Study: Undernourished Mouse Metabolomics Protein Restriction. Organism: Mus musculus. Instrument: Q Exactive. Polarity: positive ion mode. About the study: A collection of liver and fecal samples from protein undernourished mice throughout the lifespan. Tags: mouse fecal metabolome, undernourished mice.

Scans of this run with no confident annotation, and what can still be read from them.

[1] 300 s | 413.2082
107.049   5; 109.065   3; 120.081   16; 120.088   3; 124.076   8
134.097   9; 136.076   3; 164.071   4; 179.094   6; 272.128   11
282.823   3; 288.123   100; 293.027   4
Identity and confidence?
Tentative composition C23H29N2O5+. A better scan would help confirm this.
Peak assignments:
  m/z 288.123 C16H18NO4+
  m/z 272.128 C16H18NO3+
  m/z 134.097 C9H12N+
  m/z 124.076 C7H10NO+
  m/z 120.081 C8H10N+
  m/z 107.049 C7H7O+

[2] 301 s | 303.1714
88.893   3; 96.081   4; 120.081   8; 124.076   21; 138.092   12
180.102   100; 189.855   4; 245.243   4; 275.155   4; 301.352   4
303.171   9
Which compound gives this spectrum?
Tentative composition C17H23N2O3+.
Peak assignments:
  m/z 303.171 C17H23N2O3+ precursor
  m/z 180.102 C10H14NO2+
  m/z 138.092 C8H12NO+
  m/z 124.076 C7H10NO+
  m/z 120.081 C8H10N+

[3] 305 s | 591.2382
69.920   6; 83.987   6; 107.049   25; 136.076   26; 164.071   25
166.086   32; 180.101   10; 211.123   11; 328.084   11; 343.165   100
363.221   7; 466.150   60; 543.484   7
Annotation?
Low-mass fragments fit 136.076 C8H10NO+, 107.049 C7H7O+. Commonly read as 136.076 (tyrosine immonium), though other structures fit.

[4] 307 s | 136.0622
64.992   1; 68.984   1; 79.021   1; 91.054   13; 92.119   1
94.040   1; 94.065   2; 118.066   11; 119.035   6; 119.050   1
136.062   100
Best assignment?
The ion is C5H6N5+.

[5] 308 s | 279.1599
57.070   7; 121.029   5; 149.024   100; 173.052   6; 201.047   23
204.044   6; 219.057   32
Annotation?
Likely Dibutyl phthalate, CCCCOC(=O)c1ccccc1C(=O)OCCCC or a close isomer (C16H22O4, [M+H]+). Likely class: Benzene and substituted derivatives. A better scan would help confirm this.
Peak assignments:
  m/z 149.024 C8H5O3+
  m/z 121.029 C7H5O2+
  m/z 57.070 C4H9+
Chance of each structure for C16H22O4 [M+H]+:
  Dibutyl phthalate, CCCCOC(=O)c1ccccc1C(=O)OCCCC 72%
  Diisobutyl phthalate, CC(C)COC(=O)c1ccccc1C(=O)OCC(C)C 6%
  not listed 22%

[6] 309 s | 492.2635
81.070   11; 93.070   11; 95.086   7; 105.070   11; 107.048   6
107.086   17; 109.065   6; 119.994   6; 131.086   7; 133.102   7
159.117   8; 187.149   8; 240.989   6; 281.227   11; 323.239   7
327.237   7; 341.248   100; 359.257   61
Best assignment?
Tentative composition C23H42NO8S+. A better scan would help confirm this.

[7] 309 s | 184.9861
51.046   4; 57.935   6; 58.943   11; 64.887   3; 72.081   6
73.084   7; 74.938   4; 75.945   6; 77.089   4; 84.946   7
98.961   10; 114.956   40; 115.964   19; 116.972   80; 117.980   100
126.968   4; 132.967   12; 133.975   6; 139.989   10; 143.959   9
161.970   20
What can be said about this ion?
Likely inorganic or metal-containing ion.

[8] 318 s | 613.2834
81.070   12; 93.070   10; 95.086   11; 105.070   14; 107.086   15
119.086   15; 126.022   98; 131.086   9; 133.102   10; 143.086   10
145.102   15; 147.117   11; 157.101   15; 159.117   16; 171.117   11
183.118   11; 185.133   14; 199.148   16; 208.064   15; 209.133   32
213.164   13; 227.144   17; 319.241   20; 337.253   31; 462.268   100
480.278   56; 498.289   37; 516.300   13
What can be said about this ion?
Tentatively 3-Sulfocholyltaurine, CC(CCC(=O)NCCS(=O)(=O)O)C1CCC2C3C(O)CC4CC(OS(=O)(=O)O)CCC4(C)C3CC(O)C12C or a related isomer (C26H45NO10S2, [M+NH4]+).
Peak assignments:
  m/z 516.300 C26H46NO7S+ (loss of H3NO3S)
  m/z 462.268 C22H40NO9+
  m/z 227.144 C16H19O+
  m/z 213.164 C16H21+
  m/z 208.064 C7H14NO4S+
  m/z 199.148 C15H19+
  m/z 185.133 C14H17+
  m/z 183.118 C14H15+
  m/z 171.117 C13H15+
  m/z 159.117 C12H15+
  m/z 157.101 C12H13+
  m/z 147.117 C11H15+
  m/z 145.102 C11H13+
  m/z 143.086 C11H11+
  m/z 133.102 C10H13+
  m/z 131.086 C10H11+
  m/z 126.022 C2H8NO3S+
  m/z 119.086 C9H11+
  m/z 107.086 C8H11+
  m/z 105.070 C8H9+
  m/z 95.086 C7H11+
  m/z 93.070 C7H9+
  m/z 81.070 C6H9+
Chance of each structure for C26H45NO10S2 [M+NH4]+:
  3-Sulfocholyltaurine, CC(CCC(=O)NCCS(=O)(=O)O)C1CCC2C3C(O)CC4CC(OS(=O)(=O)O)CCC4(C)C3CC(O)C12C 26%
  CC(CCC(=O)NCCS(=O)(=O)O)C1CCC2C3C(OS(=O)(=O)O)CC4CC(O)CCC4(C)C3CC(O)C12C 16%
  not listed 58%

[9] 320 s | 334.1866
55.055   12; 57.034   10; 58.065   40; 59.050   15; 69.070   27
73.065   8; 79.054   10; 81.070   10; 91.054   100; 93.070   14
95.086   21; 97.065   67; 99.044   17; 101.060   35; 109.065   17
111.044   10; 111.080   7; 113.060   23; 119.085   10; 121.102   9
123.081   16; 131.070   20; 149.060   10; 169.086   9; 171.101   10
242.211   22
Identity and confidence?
Tentative composition C15H28NO7+. The call may need more than this one scan.
Peak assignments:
  m/z 171.101 C9H15O3+
  m/z 169.086 C9H13O3+
  m/z 149.060 C9H9O2+
  m/z 131.070 C6H11O3+
  m/z 123.081 C8H11O+
  m/z 121.102 C9H13+
  m/z 119.085 C9H11+
  m/z 113.060 C6H9O2+
  m/z 111.080 C7H11O+
  m/z 111.044 C6H7O2+
  m/z 109.065 C7H9O+
  m/z 101.060 C5H9O2+
  m/z 99.044 C5H7O2+
  m/z 97.065 C6H9O+
  m/z 95.086 C7H11+
  m/z 93.070 C7H9+
  m/z 91.054 C7H7+
  m/z 81.070 C6H9+
  m/z 79.054 C6H7+
  m/z 73.065 C4H9O+
  m/z 69.070 C5H9+
  m/z 59.050 C3H7O+
  m/z 57.034 C3H5O+
  m/z 55.055 C4H7+

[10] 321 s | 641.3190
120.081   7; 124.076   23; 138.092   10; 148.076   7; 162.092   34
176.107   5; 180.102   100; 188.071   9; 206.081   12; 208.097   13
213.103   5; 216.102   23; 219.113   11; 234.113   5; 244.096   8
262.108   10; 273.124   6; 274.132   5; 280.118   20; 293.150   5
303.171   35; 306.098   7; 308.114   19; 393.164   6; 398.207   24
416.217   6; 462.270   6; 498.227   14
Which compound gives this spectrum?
Low-mass fragments fit 138.092 C8H12NO+, 124.076 C7H10NO+, 120.081 C8H10N+.

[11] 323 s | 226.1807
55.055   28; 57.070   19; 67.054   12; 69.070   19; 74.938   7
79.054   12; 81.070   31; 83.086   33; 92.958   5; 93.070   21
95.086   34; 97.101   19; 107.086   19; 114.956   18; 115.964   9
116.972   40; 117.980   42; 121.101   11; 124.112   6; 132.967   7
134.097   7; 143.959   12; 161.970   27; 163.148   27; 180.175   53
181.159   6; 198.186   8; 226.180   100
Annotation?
Tentative composition C13H24NO2+.
Peak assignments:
  m/z 226.180 C13H24NO2+ precursor
  m/z 198.186 C12H24NO+ (loss of CO)
  m/z 181.159 C12H21O+ (loss of CH3NO)
  m/z 180.175 C12H22N+ (loss of CH2O2)
  m/z 163.148 C12H19+ (loss of CH5NO2)
  m/z 124.112 C8H14N+
  m/z 121.101 C9H13+
  m/z 107.086 C8H11+
  m/z 97.101 C7H13+
  m/z 95.086 C7H11+
  m/z 93.070 C7H9+
  m/z 83.086 C6H11+
  m/z 81.070 C6H9+
  m/z 79.054 C6H7+
  m/z 69.070 C5H9+
  m/z 67.054 C5H7+
  m/z 57.070 C4H9+
  m/z 55.055 C4H7+
Chance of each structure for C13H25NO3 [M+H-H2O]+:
  13-amino-13-oxotridecanoic acid, NC(=O)CCCCCCCCCCCC(=O)O (in silico) 11%
  not listed 89%

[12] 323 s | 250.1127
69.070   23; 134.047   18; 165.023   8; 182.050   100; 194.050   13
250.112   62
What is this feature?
Tentatively N-(3-methylbut-2-enyl)-2-methylsulfanyl-7H-purin-6-amine, CSc1nc(NCC=C(C)C)c2[nH]cnc2n1 (C11H15N5S, [M+H]+).
Peak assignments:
  m/z 250.112 C11H16N5S+ precursor
  m/z 194.050 C7H8N5S+ (loss of C4H8)
  m/z 182.050 C6H8N5S+ (loss of C5H8)
  m/z 165.023 C6H5N4S+ (loss of C5H11N)
  m/z 134.047 C5H4N5+
  m/z 69.070 C5H9+
Chance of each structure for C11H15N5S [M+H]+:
  N-(3-methylbut-2-enyl)-2-methylsulfanyl-7H-purin-6-amine, CSc1nc(NCC=C(C)C)c2[nH]cnc2n1 62%
  not listed 38%

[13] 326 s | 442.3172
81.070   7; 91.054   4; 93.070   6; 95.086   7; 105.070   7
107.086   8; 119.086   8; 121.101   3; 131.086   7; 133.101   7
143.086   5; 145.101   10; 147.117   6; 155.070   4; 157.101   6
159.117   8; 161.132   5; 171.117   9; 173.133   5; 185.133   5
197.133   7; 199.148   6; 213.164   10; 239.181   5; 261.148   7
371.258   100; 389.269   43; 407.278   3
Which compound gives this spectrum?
Tentatively alpha-Phocaecholic acid, CC(CC(O)C(=O)O)C1CCC2C3C(O)CC4CC(O)CCC4(C)C3CC(O)C12C or a related isomer (C24H40O6, [M+NH4]+).
Peak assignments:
  m/z 389.269 C24H37O4+ (loss of 2 H2O + NH3)
  m/z 371.258 C24H35O3+ (loss of H9NO3)
  m/z 239.181 C18H23+
  m/z 213.164 C16H21+
  m/z 199.148 C15H19+
  m/z 197.133 C15H17+
  m/z 185.133 C14H17+
  m/z 173.133 C13H17+
  m/z 171.117 C13H15+
  m/z 161.132 C12H17+
  m/z 159.117 C12H15+
  m/z 157.101 C12H13+
  m/z 147.117 C11H15+
  m/z 145.101 C11H13+
  m/z 143.086 C11H11+
  m/z 133.101 C10H13+
  m/z 131.086 C10H11+
  m/z 119.086 C9H11+
  m/z 107.086 C8H11+
  m/z 105.070 C8H9+
  m/z 95.086 C7H11+
  m/z 93.070 C7H9+
  m/z 81.070 C6H9+
Chance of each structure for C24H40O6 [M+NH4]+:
  alpha-Phocaecholic acid, CC(CC(O)C(=O)O)C1CCC2C3C(O)CC4CC(O)CCC4(C)C3CC(O)C12C 30%
  CC(CC(O)C(=O)O)C1CC(O)C2C3C(O)CC4CC(O)CCC4(C)C3CCC12C 11%
  1b,3a,7b-Trihydroxy-5b-cholanoic acid, CC12CCC3C(C(O)CC4CC(O)CC(O)C43C)C1CCC2C(O)CCCC(=O)O 8%
  CC(CCC(=O)O)C1CCC2C3C(O)CC4CC(O)CCC4(CO)C3CC(O)C12C 4%
  CC(CCC(=O)O)C1(O)CCC2C3C(O)CC4CC(O)CCC4(C)C3CC(O)C21C 3%
  not listed 44%

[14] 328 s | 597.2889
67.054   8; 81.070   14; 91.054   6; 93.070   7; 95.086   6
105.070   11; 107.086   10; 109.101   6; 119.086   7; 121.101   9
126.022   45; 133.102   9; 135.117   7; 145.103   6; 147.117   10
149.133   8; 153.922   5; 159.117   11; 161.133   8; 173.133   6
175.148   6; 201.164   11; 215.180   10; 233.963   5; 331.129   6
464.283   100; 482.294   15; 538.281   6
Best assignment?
Likely Taurochenodeoxycholic acid 3-sulfate, CC(CCC(=O)NCCS(=O)(=O)O)C1CCC2C3C(O)CC4CC(OS(=O)(=O)O)CCC4(C)C3CCC12C or a close isomer (C26H45NO9S2, [M+NH4]+). Likely class: Steroids and steroid derivatives.
Peak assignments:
  m/z 464.283 C22H42NO9+
  m/z 215.180 C16H23+
  m/z 201.164 C15H21+
  m/z 175.148 C13H19+
  m/z 173.133 C13H17+
  m/z 161.133 C12H17+
  m/z 159.117 C12H15+
  m/z 149.133 C11H17+
  m/z 147.117 C11H15+
  m/z 135.117 C10H15+
  m/z 133.102 C10H13+
  m/z 126.022 C2H8NO3S+
  m/z 121.101 C9H13+
  m/z 119.086 C9H11+
  m/z 109.101 C8H13+
  m/z 107.086 C8H11+
  m/z 105.070 C8H9+
  m/z 95.086 C7H11+
  m/z 93.070 C7H9+
  m/z 91.054 C7H7+
  m/z 81.070 C6H9+
  m/z 67.054 C5H7+
Chance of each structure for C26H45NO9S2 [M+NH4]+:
  Taurochenodeoxycholic acid 3-sulfate, CC(CCC(=O)NCCS(=O)(=O)O)C1CCC2C3C(O)CC4CC(OS(=O)(=O)O)CCC4(C)C3CCC12C 25%
  Taurochenodeoxycholic acid 7-sulfate, CC(CCC(=O)NCCS(=O)(=O)O)C1CCC2C3C(OS(=O)(=O)O)CC4CC(O)CCC4(C)C3CCC12C 12%
  taurodeoxycholic acid 3-sulfate, CC(CCC(=O)NCCS(=O)(=O)O)C1CCC2C3CCC4CC(OS(=O)(=O)O)CCC4(C)C3CC(O)C12C 9%
  not listed 54%

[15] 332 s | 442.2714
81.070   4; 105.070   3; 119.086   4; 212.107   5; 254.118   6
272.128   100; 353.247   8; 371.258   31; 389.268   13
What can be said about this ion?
Ranked ion formulas (unconfirmed): C25H36N3O4+ (84% of fragment height).
